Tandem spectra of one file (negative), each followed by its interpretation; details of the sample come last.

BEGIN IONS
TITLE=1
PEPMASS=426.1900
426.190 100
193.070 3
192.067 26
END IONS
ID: A weak lead: LPC 9:1;O2, C17H34NO9P, [M-H]-. This scan alone may not settle the call. Confidence 0.56.
Assigned peaks: m/z 426.190 C17H33NO9P- precursor; m/z 192.067 C10H10NO3-

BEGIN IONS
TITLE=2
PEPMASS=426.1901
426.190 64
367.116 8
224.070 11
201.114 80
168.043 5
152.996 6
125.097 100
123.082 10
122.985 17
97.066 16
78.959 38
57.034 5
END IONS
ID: A weak lead: LPC 9:1;O2, C17H34NO9P, [M-H]-. Confidence 0.60.
Assigned peaks: m/z 426.190 C17H33NO9P- precursor; m/z 367.116 C14H24O9P- loss of C3H9N; m/z 224.070 C7H15NO5P-; m/z 201.114 C10H17O4-; m/z 168.043 C4H11NO4P-; m/z 152.996 C3H6O5P-; m/z 125.097 C8H13O-; m/z 123.082 C8H11O-; m/z 122.985 C2H4O4P-; m/z 97.066 C6H9O-; m/z 78.959 O3P-; m/z 57.034 C3H5O-

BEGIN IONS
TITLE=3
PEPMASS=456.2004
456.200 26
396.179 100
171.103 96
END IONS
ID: A weak lead: LPC 9:1;O, C17H34NO8P, [M+HCOO]-. Confidence 0.82.
Assigned peaks: m/z 456.200 C18H35NO10P- precursor; m/z 396.179 C16H31NO8P- loss of C2H4O2; m/z 171.103 C9H15O3-

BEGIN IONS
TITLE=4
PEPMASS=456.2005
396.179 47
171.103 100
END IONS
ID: A weak lead: LPC 9:1;O, C17H34NO8P, [M+HCOO]-. Confidence 0.82.
Assigned peaks: m/z 396.179 C16H31NO8P- loss of C2H4O2; m/z 171.103 C9H15O3-

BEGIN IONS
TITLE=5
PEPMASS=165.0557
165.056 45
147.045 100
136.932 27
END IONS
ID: The ion is C9H9O3-. Confidence 1.00.
Assigned peaks: m/z 165.056 C9H9O3- precursor; m/z 147.045 C9H7O2- loss of H2O

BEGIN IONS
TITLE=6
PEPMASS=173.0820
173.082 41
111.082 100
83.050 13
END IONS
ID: [M-H]- of C8H14O4, probably Suberic acid, O=C(O)CCCCCCC(=O)O. Confidence 0.81.
Assigned peaks: m/z 173.082 C8H13O4- precursor; m/z 111.082 C7H11O- loss of CH2O3; m/z 83.050 C5H7O- loss of C3H6O3
Chance of each structure for C8H14O4 [M-H]-: Suberic acid, O=C(O)CCCCCCC(=O)O 81%; something else 19%

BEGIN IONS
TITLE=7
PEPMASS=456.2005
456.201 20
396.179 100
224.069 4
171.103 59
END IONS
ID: A weak lead: LPC 9:1;O, C17H34NO8P, [M+HCOO]-. Confidence 0.82.
Assigned peaks: m/z 456.201 C18H35NO10P- precursor; m/z 396.179 C16H31NO8P- loss of C2H4O2; m/z 224.069 C7H15NO5P-; m/z 171.103 C9H15O3-

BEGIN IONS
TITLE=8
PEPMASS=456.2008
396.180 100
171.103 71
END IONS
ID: A weak lead: LPC 9:1;O, C17H34NO8P, [M+HCOO]-. Confidence 0.82.
Assigned peaks: m/z 396.180 C16H31NO8P- loss of C2H4O2; m/z 171.103 C9H15O3-

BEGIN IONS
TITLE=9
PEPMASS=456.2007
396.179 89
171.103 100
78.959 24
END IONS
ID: A weak lead: LPC 9:1;O, C17H34NO8P, [M+HCOO]-. Confidence 0.82.
Assigned peaks: m/z 396.179 C16H31NO8P- loss of C2H4O2; m/z 171.103 C9H15O3-; m/z 78.959 O3P-

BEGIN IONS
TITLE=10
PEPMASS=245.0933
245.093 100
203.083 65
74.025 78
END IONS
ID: [M-H]- of C13H14N2O3, probably N-Acetyltryptophan, CC(=O)NC(Cc1c[nH]c2ccccc12)C(=O)O. Confidence 0.87.
Assigned peaks: m/z 245.093 C13H13N2O3- precursor; m/z 203.083 C11H11N2O2- loss of C2H2O; m/z 74.025 C2H4NO2- glycinate
Chance of each structure for C13H14N2O3 [M-H]-: N-Acetyltryptophan, CC(=O)NC(Cc1c[nH]c2ccccc12)C(=O)O 87%; something else 13%

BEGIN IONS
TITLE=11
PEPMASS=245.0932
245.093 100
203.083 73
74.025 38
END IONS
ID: [M-H]- of C13H14N2O3, probably N-Acetyltryptophan, CC(=O)NC(Cc1c[nH]c2ccccc12)C(=O)O. Confidence 0.87.
Assigned peaks: m/z 245.093 C13H13N2O3- precursor; m/z 203.083 C11H11N2O2- loss of C2H2O; m/z 74.025 C2H4NO2- glycinate
Chance of each structure for C13H14N2O3 [M-H]-: N-Acetyltryptophan, CC(=O)NC(Cc1c[nH]c2ccccc12)C(=O)O 87%; something else 13%

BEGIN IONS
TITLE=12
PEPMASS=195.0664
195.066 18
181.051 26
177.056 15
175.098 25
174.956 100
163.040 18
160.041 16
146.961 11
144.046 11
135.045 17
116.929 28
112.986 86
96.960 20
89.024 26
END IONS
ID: Tentative composition C10H11O4-. Some main peaks are unassigned, so the spectrum may be mixed.

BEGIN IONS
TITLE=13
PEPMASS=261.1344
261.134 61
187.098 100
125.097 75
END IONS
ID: The ion is C12H21O6-. Likely class: Hydroxy acids and derivatives. Confidence 1.00.
Assigned peaks: m/z 261.134 C12H21O6- precursor; m/z 187.098 C9H15O4- loss of C3H6O2; m/z 125.097 C8H13O-

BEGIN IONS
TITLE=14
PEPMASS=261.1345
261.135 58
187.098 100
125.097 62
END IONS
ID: The ion is C12H21O6-. Likely class: Hydroxy acids and derivatives. Confidence 1.00.
Assigned peaks: m/z 261.135 C12H21O6- precursor; m/z 187.098 C9H15O4- loss of C3H6O2; m/z 125.097 C8H13O-

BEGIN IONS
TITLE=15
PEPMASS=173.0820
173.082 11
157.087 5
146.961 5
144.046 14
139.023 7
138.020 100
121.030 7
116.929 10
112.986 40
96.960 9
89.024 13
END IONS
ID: By mass alone: 157.087 C8H13O3-, 89.024 C3H5O3-.

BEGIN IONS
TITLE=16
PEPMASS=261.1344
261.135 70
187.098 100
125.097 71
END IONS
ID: The ion is C12H21O6-. Confidence 1.00.
Assigned peaks: m/z 261.135 C12H21O6- precursor; m/z 187.098 C9H15O4- loss of C3H6O2; m/z 125.097 C8H13O-

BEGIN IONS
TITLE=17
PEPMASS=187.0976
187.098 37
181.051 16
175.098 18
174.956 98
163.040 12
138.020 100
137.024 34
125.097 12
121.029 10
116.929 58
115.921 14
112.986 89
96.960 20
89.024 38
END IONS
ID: Ion C9H15O4-, likely [M-H]- of C9H16O4; structure open. Some main peaks are unassigned, so the spectrum may be mixed.

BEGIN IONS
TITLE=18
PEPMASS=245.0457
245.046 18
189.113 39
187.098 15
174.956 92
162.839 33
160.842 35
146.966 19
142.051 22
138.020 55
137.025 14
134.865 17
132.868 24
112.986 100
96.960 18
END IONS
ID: By mass alone: 142.051 C6H8NO3-.

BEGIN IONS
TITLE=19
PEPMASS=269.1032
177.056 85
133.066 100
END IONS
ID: Ion C13H17O6-, likely [M-H]- of C13H18O6; structure open. Confidence 0.92.
Assigned peaks: m/z 177.056 C10H9O3- loss of C3H8O3; m/z 133.066 C9H9O-

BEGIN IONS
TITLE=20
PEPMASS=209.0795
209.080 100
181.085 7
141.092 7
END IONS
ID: Ion C9H14NaO4-, likely [M+Na-2H]- of C9H16O4; structure open. Another ion of the same compound would help confirm this. Confidence 0.88.
Assigned peaks: m/z 209.080 C9H14NaO4- precursor; m/z 181.085 C8H14NaO3- loss of CO; m/z 141.092 C8H13O2- loss of CHNaO2

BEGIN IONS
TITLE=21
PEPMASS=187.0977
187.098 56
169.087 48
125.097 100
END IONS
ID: Ion C9H15O4-, likely [M-H]- of C9H16O4; structure open. Confidence 1.00.
Assigned peaks: m/z 187.098 C9H15O4- precursor; m/z 169.087 C9H13O3- loss of H2O; m/z 125.097 C8H13O- loss of CH2O3
Chance of each structure for C9H16O4 [M-H]-: Azelaic acid, O=C(O)CCCCCCCC(=O)O 30%; 3,4-dimethylheptanedioic acid, CC(CCC(=O)O)C(C)CC(=O)O 9%; 4-methyloctanedioic acid, CC(CCCC(=O)O)CCC(=O)O 4%; something else 57%

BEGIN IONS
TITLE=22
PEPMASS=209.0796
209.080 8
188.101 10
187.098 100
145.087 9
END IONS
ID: Tentative composition C9H14NaO4-. Another ion of the same compound would help confirm this. Some main peaks are unassigned, so the spectrum may be mixed.

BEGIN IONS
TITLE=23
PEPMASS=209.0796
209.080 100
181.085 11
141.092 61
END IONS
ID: Ion C9H14NaO4-, likely [M+Na-2H]- of C9H16O4; structure open. Likely class: Fatty Acyls. Another ion of the same compound would help confirm this. Confidence 0.89.
Assigned peaks: m/z 209.080 C9H14NaO4- precursor; m/z 181.085 C8H14NaO3- loss of CO; m/z 141.092 C8H13O2- loss of CHNaO2

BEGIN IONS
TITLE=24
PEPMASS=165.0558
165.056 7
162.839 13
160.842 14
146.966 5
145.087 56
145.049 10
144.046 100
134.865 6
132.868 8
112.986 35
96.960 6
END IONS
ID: Tentative composition C9H9O3-. This spectrum alone may not be enough to confirm it. Some main peaks are unassigned, so the spectrum may be mixed.

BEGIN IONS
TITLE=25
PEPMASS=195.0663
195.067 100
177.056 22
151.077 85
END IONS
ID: The ion is C10H11O4-. Possibly formed in the source. Confidence 1.00.
Assigned peaks: m/z 195.067 C10H11O4- precursor; m/z 177.056 C10H9O3- loss of H2O; m/z 151.077 C9H11O2- loss of CO2

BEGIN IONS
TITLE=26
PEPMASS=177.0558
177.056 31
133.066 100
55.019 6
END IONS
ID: The ion is C10H9O3-. Possibly formed in the source. Confidence 1.00.
Assigned peaks: m/z 177.056 C10H9O3- precursor; m/z 133.066 C9H9O- loss of CO2; m/z 55.019 C3H3O-

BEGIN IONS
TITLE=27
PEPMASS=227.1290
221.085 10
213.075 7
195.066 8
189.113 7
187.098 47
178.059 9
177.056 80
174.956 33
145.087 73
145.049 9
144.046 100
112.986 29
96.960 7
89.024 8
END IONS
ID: Tentative composition C12H19O4-. Some main peaks are unassigned, so the spectrum may be mixed.

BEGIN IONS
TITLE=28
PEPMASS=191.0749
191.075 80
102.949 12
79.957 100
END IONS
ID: Ion C8H15O3S-, likely [M-H]- of C8H16O3S; structure open. Confidence 0.95.
Chance of each structure for C8H16O3S [M-H]-: oct-2-ene-1-sulfonic acid, CCCCCC=CCS(=O)(=O)O 16%; 2-cyclohexylethanesulfonic acid, O=S(=O)(O)CCC1CCCCC1 3%; something else 81%

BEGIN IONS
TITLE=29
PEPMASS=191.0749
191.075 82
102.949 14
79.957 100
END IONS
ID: Ion C8H15O3S-, likely [M-H]- of C8H16O3S; structure open. Likely class: Organic sulfonic acids and derivatives. Confidence 0.95.
Chance of each structure for C8H16O3S [M-H]-: oct-2-ene-1-sulfonic acid, CCCCCC=CCS(=O)(=O)O 16%; 2-cyclohexylethanesulfonic acid, O=S(=O)(O)CCC1CCCCC1 3%; something else 81%
